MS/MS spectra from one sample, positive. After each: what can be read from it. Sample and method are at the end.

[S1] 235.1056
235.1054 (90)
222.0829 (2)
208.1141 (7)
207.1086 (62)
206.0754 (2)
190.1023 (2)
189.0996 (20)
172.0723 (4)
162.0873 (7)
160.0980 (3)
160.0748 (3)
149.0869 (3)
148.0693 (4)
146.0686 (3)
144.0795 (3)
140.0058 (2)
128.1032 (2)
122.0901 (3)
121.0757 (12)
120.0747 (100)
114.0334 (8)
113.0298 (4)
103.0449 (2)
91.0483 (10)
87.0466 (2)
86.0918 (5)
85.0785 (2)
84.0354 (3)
Ion formula C12H15N2O3+; adduct and structure open. A better scan would help confirm this. RT = 61 s

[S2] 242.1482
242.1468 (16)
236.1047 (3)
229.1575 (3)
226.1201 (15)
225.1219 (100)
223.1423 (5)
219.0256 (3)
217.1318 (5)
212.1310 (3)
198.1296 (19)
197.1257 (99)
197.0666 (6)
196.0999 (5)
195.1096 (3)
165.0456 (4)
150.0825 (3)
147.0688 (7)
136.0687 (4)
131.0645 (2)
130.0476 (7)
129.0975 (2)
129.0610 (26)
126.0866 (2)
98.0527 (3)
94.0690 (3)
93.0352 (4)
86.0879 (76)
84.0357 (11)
Tentative composition C11H20N3O3+. A better scan would help confirm this. Much of the strong signal is not assigned to this ion. RT = 61 s

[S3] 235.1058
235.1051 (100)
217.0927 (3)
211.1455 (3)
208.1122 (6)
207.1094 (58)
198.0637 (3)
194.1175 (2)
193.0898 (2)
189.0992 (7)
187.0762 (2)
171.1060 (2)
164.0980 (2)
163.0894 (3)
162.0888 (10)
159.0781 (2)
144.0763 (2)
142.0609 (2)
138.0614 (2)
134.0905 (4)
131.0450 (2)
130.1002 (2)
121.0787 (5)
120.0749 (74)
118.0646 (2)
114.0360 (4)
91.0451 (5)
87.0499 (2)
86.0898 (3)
Ion formula C12H15N2O3+; adduct and structure open. A better scan would help confirm this. RT = 62 s

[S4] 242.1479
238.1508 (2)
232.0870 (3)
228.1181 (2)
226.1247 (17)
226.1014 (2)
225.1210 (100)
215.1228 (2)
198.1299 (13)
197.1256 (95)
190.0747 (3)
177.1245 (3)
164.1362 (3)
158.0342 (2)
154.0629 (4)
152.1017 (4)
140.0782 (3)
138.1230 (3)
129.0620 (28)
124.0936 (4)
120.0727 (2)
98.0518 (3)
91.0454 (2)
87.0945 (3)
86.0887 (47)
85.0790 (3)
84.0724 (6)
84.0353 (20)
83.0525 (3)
Tentative composition C11H20N3O3+. A better scan would help confirm this. Much of the strong signal is not assigned to this ion. RT = 62 s

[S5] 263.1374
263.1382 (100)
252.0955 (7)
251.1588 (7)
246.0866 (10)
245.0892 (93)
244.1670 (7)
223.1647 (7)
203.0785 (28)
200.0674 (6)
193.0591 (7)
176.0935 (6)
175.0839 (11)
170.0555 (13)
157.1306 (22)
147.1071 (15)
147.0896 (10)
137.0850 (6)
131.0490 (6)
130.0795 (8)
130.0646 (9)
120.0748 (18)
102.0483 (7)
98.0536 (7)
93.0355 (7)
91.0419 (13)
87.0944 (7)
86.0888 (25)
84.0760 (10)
Tentative composition C14H19N2O3+. A better scan would help confirm this. Much of the strong signal is not assigned to this ion. RT = 62 s

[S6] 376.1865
376.1850 (16) [precursor]
280.1338 (3)
279.1312 (19) [C14H19N2O4+ (C5H7NO lost)]
270.1792 (8)
262.1285 (9)
261.1212 (57) [C14H17N2O3+]
234.1297 (12)
233.1264 (100) [C13H17N2O2+]
205.1159 (8)
199.1779 (4)
171.1076 (8)
157.0936 (4)
136.0706 (17) [C3H10N3O3+]
129.0995 (3)
116.0642 (19)
86.0872 (11)
Likely Pro-Tyr-Pro, O=C(NC(Cc1ccc(O)cc1)C(=O)N1CCCC1C(=O)O)C1CCCN1 or a close isomer (C19H25N3O5, [M+H]+). RT = 63 s.
Candidates for C19H25N3O5 [M+H]+, with the chance of each: Pro-Tyr-Pro, O=C(NC(Cc1ccc(O)cc1)C(=O)N1CCCC1C(=O)O)C1CCCN1, p=71% | none of these, p=29%

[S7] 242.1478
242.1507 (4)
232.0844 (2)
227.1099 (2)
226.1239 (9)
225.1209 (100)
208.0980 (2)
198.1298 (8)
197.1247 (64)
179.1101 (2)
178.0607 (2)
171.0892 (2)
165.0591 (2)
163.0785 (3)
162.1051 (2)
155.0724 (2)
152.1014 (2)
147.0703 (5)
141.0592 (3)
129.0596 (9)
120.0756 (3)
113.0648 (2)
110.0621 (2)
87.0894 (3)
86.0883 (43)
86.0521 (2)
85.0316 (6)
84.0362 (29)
Tentative composition C11H20N3O3+. A better scan would help confirm this. Much of the strong signal is not assigned to this ion. RT = 63 s

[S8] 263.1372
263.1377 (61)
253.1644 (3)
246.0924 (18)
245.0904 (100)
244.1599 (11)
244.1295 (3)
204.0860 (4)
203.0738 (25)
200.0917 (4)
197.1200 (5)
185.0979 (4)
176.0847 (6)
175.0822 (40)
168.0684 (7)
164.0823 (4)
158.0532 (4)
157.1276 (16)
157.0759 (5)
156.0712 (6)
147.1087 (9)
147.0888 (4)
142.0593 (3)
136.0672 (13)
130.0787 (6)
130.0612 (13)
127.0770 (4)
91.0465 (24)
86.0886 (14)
Tentative composition C14H19N2O3+. A better scan would help confirm this. Much of the strong signal is not assigned to this ion. RT = 63 s

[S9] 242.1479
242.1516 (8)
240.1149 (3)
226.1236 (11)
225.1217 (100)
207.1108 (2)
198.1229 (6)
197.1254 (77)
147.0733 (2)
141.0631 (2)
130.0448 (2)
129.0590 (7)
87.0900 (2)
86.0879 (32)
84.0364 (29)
Ion C11H20N3O3+, likely [M+H]+ of C11H19N3O3; structure open. Much of the strong signal is not assigned to this ion. RT = 64 s

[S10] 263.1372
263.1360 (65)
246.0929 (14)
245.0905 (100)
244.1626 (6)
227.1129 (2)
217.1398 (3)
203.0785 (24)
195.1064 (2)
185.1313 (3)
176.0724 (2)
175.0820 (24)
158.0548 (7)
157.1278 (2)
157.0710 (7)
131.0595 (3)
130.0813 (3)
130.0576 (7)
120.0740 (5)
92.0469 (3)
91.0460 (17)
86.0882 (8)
Tentative composition C14H19N2O3+. A better scan would help confirm this. Much of the strong signal is not assigned to this ion. RT = 64 s

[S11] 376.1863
376.1866 (14) [precursor]
280.1365 (3)
279.1335 (21) [C14H19N2O4+ (C5H7NO lost)]
270.1802 (2)
262.1245 (5)
261.1215 (60) [C14H17N2O3+]
234.1297 (13)
233.1256 (100)
171.1095 (2)
136.0705 (18) [C3H10N3O3+]
116.0642 (23)
86.0879 (4)
Likely Pro-Tyr-Pro, O=C(NC(Cc1ccc(O)cc1)C(=O)N1CCCC1C(=O)O)C1CCCN1 or a close isomer (C19H25N3O5, [M+H]+). RT = 64 s.
Candidates for C19H25N3O5 [M+H]+, with the chance of each: Pro-Tyr-Pro, O=C(NC(Cc1ccc(O)cc1)C(=O)N1CCCC1C(=O)O)C1CCCN1, p=73% | none of these, p=27%

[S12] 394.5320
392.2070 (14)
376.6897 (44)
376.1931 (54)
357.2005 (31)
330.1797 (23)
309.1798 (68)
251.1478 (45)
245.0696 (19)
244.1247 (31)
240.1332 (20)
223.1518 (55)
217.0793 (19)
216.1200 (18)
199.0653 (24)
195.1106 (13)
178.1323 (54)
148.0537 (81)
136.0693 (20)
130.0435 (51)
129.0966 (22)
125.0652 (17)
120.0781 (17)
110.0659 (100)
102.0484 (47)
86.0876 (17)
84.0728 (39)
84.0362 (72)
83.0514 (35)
No confident match or formula. RT = 66 s

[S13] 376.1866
376.1862 (14) [precursor]
280.1353 (3)
279.1316 (21) [C14H19N2O4+ (C5H7NO lost)]
262.1240 (10)
261.1215 (60) [C14H17N2O3+]
234.1286 (9)
233.1261 (100) [C13H17N2O2+]
137.0757 (3)
136.0705 (18) [C3H10N3O3+]
116.0642 (27)
Likely Pro-Tyr-Pro, O=C(NC(Cc1ccc(O)cc1)C(=O)N1CCCC1C(=O)O)C1CCCN1 or a close isomer (C19H25N3O5, [M+H]+). RT = 67 s.
Candidates for C19H25N3O5 [M+H]+, with the chance of each: Pro-Tyr-Pro, O=C(NC(Cc1ccc(O)cc1)C(=O)N1CCCC1C(=O)O)C1CCCN1, p=73% | none of these, p=27%

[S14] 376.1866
376.1869 (15) [precursor]
280.1367 (4)
279.1324 (23) [C14H19N2O4+ (C5H7NO lost)]
262.1262 (8)
261.1218 (61) [C14H17N2O3+]
234.1288 (11)
233.1259 (100)
136.0703 (17) [C3H10N3O3+]
120.0732 (2)
116.0647 (16)
86.0883 (4)
Likely Pro-Tyr-Pro, O=C(NC(Cc1ccc(O)cc1)C(=O)N1CCCC1C(=O)O)C1CCCN1 or a close isomer (C19H25N3O5, [M+H]+). RT = 68 s.
Candidates for C19H25N3O5 [M+H]+, with the chance of each: Pro-Tyr-Pro, O=C(NC(Cc1ccc(O)cc1)C(=O)N1CCCC1C(=O)O)C1CCCN1, p=73% | none of these, p=27%

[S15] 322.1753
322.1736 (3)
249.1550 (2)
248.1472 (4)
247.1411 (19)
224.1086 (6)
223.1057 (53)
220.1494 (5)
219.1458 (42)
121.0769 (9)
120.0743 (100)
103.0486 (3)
Ion formula C16H24N3O4+; adduct and structure open. A better scan would help confirm this. Much of the strong signal is not assigned to this ion. RT = 68 s

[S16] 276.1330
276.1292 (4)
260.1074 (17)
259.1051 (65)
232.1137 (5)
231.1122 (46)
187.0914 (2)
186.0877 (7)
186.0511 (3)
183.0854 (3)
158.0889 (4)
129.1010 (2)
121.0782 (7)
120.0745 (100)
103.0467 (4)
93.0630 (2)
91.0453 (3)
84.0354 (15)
Tentative composition C14H18N3O3+. A better scan would help confirm this. Much of the strong signal is not assigned to this ion. RT = 68 s

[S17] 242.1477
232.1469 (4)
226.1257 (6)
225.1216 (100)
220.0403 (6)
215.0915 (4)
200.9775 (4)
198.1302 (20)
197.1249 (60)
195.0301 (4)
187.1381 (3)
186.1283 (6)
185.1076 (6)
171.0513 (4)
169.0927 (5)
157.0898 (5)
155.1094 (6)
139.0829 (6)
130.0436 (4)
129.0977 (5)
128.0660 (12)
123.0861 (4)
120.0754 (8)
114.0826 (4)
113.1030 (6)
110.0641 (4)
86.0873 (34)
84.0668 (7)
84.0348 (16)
Ion formula C11H20N3O3+; adduct and structure open. A better scan would help confirm this. Much of the strong signal is not assigned to this ion. RT = 68 s

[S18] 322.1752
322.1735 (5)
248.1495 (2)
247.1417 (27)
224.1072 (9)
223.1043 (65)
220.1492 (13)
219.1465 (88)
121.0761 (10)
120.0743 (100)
Ion formula C16H24N3O4+; adduct and structure open. A better scan would help confirm this. Much of the strong signal is not assigned to this ion. RT = 69 s

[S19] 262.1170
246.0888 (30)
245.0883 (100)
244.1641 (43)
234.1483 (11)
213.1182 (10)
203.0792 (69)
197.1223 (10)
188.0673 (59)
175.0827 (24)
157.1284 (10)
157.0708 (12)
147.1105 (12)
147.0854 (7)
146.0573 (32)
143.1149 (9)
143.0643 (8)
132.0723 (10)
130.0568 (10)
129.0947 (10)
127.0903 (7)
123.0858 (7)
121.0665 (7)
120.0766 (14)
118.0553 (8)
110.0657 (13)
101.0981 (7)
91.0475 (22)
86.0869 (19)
Tentative composition C13H16N3O3+. A better scan would help confirm this. Much of the strong signal is not assigned to this ion. RT = 69 s

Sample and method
Species named by the depositors: Homo sapiens
Acquired on: maXis
Study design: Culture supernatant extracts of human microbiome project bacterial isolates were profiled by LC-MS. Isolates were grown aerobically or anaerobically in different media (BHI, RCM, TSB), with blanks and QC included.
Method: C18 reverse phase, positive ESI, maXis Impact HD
Strain: Bacillus smithii 7 3 47FAA
Material: culture supernatant
Medium: tryptic soy broth
Setting: aerobic
Extract: SPE, 100% methanol elution
Data set: HMP cultures full set
Keywords: bacteria, cultures, gut
MassIVE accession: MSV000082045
